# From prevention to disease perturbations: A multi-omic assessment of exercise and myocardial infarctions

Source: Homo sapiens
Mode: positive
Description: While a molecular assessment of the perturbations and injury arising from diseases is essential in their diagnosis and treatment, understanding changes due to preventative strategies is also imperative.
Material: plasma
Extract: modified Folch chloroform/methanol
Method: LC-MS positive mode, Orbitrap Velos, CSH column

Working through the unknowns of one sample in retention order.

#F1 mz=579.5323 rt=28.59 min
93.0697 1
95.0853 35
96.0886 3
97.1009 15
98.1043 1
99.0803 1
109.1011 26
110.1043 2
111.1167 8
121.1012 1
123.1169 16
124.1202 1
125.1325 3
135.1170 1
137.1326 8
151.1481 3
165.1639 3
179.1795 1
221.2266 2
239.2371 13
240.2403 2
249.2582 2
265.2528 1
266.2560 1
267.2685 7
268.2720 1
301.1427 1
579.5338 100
Best ion formula, uncertain: C37H71O4+.
Peak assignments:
  95.0853: C7H11+
  97.1009: C7H13+
  109.1011: C8H13+
  111.1167: C8H15+
  121.1012: C9H13+
  123.1169: C9H15+
  125.1325: C9H17+
  137.1326: C10H17+
  151.1481: C11H19+
  165.1639: C12H21+
  221.2266: C16H29+
  239.2371: C16H31O+
  249.2582: C18H33+
  267.2685: C18H35O+
  579.5338: C37H71O4+ precursor

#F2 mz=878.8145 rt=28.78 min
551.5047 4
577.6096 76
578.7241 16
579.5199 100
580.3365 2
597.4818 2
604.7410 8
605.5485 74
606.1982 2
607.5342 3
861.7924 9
Best ion formula, uncertain: C55H108NO6+.
Peak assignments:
  605.5485: C39H73O4+
  861.7924: C55H105O6+ (NH3 lost)

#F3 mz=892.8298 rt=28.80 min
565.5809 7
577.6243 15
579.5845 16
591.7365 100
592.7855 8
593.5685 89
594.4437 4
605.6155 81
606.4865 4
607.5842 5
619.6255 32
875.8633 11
The ion is C56H110NO6+. This scan alone may not settle the call.

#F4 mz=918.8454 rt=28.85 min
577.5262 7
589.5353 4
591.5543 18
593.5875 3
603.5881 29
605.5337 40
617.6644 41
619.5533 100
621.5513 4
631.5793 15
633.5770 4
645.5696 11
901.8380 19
The ion is C58H112NO6+.

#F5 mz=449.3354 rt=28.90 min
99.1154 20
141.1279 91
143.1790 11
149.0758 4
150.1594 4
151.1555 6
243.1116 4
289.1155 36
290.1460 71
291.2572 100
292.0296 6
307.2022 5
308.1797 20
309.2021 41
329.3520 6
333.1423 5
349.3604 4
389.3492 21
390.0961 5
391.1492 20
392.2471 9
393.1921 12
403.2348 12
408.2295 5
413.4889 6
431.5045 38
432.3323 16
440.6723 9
Best ion formula, uncertain: C26H45N2O4+. This scan alone may not settle the call.

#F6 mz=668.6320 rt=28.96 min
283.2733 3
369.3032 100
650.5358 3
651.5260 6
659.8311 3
The ion is C45H82NO2+. This scan alone may not settle the call.
Peak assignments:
  369.3032: C25H39NO+•

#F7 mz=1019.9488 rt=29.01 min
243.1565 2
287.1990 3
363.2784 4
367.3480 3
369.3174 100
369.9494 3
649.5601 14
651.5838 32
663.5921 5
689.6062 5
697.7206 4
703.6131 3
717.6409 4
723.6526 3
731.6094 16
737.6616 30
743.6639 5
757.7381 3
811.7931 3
Best ion formula, uncertain: C72H123O2+. This scan alone may not settle the call.

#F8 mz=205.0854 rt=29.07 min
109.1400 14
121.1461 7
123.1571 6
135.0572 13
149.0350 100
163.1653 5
Best ion formula, uncertain: C12H13O3+. This scan alone may not settle the call. Some main peaks are unassigned, so the spectrum may be mixed.

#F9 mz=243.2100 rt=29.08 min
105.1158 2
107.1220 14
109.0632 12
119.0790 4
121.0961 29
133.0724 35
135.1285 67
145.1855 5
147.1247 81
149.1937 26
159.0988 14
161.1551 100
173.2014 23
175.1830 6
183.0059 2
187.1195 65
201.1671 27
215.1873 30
The ion is C18H27+. This scan alone may not settle the call. Some main peaks are unassigned, so the spectrum may be mixed.

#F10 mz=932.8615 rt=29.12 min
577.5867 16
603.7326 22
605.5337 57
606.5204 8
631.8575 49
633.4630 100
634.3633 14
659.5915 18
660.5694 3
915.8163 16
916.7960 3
The ion is C59H114NO6+.

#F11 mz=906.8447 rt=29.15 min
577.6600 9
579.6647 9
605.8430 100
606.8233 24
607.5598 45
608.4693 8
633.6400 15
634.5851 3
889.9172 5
Best ion formula, uncertain: C57H112NO6+.

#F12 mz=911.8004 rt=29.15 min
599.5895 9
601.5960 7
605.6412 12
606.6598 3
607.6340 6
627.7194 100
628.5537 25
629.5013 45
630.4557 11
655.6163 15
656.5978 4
The ion is C57H108NaO6+. This scan alone may not settle the call.

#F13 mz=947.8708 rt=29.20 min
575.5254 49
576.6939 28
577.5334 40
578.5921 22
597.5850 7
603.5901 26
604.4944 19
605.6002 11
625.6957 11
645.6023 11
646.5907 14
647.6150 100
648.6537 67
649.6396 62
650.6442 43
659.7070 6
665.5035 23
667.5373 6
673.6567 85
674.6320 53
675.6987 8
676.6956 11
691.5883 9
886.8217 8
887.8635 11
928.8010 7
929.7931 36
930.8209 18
Best ion formula, uncertain: C59H115N2O6+. This scan alone may not settle the call.

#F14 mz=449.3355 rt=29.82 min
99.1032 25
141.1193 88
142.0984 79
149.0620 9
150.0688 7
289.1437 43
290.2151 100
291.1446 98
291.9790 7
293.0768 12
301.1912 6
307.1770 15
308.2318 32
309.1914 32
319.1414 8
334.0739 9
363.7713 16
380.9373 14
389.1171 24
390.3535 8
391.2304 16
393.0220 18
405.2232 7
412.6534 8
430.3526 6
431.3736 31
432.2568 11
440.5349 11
Best ion formula, uncertain: C26H45N2O4+. This scan alone may not settle the call.

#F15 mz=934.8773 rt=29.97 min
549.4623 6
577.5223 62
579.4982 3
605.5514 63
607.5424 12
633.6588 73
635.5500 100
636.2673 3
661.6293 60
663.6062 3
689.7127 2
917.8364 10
The ion is C59H116NO6+.

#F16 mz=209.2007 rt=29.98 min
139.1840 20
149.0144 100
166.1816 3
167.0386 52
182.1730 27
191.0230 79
The ion is C13H25N2+. This scan alone may not settle the call. Some main peaks are unassigned, so the spectrum may be mixed.

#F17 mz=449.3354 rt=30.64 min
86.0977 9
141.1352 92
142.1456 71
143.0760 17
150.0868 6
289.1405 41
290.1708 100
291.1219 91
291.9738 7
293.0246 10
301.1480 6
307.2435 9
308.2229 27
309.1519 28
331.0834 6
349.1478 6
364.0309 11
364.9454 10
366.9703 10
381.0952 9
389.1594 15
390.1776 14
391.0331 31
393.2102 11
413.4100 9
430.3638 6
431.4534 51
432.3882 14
Best ion formula, uncertain: C26H45N2O4+. This scan alone may not settle the call. Some main peaks are unassigned, so the spectrum may be mixed.

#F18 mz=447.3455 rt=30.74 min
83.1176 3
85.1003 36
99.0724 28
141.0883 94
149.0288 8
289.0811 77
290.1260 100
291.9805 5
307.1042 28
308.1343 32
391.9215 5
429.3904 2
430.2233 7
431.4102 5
Best ion formula, uncertain: C28H47O4+. This scan alone may not settle the call. Some main peaks are unassigned, so the spectrum may be mixed.

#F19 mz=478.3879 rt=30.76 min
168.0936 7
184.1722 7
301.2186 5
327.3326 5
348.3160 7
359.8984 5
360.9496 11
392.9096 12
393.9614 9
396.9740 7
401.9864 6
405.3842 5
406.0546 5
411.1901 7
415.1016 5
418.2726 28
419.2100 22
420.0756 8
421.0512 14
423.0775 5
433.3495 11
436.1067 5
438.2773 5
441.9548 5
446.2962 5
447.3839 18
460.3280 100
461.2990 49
Best ion formula, uncertain: C29H52NO4+. Some main peaks are unassigned, so the spectrum may be mixed.
